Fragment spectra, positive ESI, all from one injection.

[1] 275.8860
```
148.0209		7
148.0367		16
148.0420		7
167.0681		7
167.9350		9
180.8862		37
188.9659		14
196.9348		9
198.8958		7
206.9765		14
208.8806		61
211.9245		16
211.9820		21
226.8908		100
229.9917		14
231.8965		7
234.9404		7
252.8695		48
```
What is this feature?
Likely inorganic or metal-containing ion. It comes off at 1.9 min.

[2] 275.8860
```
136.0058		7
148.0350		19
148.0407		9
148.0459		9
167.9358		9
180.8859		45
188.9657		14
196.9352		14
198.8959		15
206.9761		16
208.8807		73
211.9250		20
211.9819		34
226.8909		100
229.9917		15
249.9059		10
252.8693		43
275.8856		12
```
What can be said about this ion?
Likely inorganic or metal-containing ion. It comes off at 2.3 min.

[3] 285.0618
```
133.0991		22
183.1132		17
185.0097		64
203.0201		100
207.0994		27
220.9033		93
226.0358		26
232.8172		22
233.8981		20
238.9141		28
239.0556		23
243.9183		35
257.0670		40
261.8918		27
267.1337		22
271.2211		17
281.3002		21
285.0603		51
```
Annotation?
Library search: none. No confident formula. Losses from the precursor: CO to 257.0670, CH2O2 to 239.0556. It comes off at 2.4 min.

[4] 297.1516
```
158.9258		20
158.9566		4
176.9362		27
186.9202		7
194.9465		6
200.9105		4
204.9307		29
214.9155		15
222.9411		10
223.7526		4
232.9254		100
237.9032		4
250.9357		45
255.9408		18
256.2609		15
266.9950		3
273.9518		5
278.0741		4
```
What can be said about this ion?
Ion formula probably C12H25O8+. Another ion of the same compound would help confirm this. Much of the strong signal is not assigned to this ion. It comes off at 2.4 min.

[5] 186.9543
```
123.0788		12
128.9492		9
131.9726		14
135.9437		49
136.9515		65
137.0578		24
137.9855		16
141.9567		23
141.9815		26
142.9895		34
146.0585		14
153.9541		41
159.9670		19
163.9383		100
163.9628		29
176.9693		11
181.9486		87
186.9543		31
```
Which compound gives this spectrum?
Likely inorganic or metal-containing ion. It comes off at 2.4 min.

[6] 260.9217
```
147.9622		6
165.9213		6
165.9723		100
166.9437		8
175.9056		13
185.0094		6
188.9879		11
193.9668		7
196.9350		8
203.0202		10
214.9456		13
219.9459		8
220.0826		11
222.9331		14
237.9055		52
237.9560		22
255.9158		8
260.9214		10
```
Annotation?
Likely inorganic or metal-containing ion. It comes off at 2.5 min.

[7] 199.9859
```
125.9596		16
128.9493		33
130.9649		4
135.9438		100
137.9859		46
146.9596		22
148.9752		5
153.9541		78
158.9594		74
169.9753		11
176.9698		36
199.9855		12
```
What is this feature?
Likely inorganic or metal-containing ion. It comes off at 2.6 min.

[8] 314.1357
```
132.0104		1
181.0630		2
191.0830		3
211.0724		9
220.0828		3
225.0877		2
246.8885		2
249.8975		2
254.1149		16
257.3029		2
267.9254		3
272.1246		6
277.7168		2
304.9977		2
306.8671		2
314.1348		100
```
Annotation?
Main product ions: 272.1246 C16H18NO3+, 254.1149 C16H16NO2+, 211.0724 C14H11O2+. Ion C18H20NO4+, likely [M+H]+ of C18H19NO4; structure open. It comes off at 2.6 min.
Structure candidates for C18H19NO4 [M+H]+, most likely first: 28% Acetylcaranine, CC(=O)OC1CC=C2CCN3Cc4cc5c(cc4C1C23)OCO5; 4% CC(=O)OC1C=CC23CCN(Cc4cc5c(cc42)OCO5)C3C1; 68% other

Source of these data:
Acquired on: Orbitrap Fusion
This injection: method: positive mode MS2, Orbitrap Fusion; run type: blank
Dataset: DOM Interlab-LCMS 2021 - lab20
Repository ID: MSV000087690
